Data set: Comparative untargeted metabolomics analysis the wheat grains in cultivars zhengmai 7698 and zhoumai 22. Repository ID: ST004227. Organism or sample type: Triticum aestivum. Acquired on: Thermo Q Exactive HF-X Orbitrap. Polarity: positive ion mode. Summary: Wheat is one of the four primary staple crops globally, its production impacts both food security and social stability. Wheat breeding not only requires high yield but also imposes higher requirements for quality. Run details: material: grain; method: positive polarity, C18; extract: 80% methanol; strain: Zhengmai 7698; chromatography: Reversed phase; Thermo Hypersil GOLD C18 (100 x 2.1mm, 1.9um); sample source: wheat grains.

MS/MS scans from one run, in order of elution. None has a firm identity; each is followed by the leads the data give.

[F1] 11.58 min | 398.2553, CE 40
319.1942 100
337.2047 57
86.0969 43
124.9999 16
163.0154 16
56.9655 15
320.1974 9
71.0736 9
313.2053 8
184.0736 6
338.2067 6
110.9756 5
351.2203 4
Low-mass fragments fit 86.0969 C5H12N+. The spectrum may be mixed.

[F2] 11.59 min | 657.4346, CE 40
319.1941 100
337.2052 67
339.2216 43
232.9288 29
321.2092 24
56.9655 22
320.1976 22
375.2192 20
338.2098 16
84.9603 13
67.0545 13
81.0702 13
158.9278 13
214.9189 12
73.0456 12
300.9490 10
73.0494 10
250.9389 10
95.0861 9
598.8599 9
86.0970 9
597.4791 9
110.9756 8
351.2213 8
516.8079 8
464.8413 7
Low-mass fragments fit 95.0861 C7H11+, 86.0970 C5H12N+, 81.0702 C6H9+, 67.0545 C5H7+. The spectrum may be mixed.

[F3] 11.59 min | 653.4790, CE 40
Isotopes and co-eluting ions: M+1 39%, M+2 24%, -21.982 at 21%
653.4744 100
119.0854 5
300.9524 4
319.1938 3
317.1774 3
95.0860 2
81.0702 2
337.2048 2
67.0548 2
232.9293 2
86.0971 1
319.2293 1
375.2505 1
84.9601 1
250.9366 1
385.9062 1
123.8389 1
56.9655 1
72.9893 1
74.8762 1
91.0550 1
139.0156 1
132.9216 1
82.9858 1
Low-mass fragments fit 119.0854 C9H11+, 95.0860 C7H11+, 91.0550 C7H7+, 86.0971 C5H12N+, 81.0702 C6H9+, 67.0548 C5H7+. Often a marker: 91.0550 (benzyl or tropylium), 86.0971 (leucine or isoleucine immonium); isomers are possible.

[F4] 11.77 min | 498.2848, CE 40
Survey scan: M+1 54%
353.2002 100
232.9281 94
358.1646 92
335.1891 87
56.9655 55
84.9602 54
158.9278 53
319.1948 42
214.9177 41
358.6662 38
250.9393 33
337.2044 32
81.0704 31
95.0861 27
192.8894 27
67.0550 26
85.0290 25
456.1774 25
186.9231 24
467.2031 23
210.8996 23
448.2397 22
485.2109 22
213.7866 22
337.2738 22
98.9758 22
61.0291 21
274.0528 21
Ion formula probably C29H40NO6+. Much of the strong signal is not assigned to this ion.

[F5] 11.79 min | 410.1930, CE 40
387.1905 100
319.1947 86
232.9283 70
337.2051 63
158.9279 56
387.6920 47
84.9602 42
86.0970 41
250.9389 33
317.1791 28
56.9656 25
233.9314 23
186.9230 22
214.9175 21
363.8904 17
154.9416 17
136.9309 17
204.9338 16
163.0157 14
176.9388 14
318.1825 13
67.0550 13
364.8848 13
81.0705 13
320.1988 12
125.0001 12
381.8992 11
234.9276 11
Low-mass fragments fit 86.0970 C5H12N+, 81.0705 C6H9+, 67.0550 C5H7+. Often a marker: 86.0970 (leucine or isoleucine immonium); isomers are possible. The spectrum may be mixed.

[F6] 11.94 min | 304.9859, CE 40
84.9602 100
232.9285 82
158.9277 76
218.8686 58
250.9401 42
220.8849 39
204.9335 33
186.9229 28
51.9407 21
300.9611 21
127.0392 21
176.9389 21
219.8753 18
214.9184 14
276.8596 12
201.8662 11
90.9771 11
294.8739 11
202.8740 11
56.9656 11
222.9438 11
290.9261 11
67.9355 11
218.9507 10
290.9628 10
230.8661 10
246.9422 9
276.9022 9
Reads as inorganic or metal-containing ion. The spectrum may be mixed.
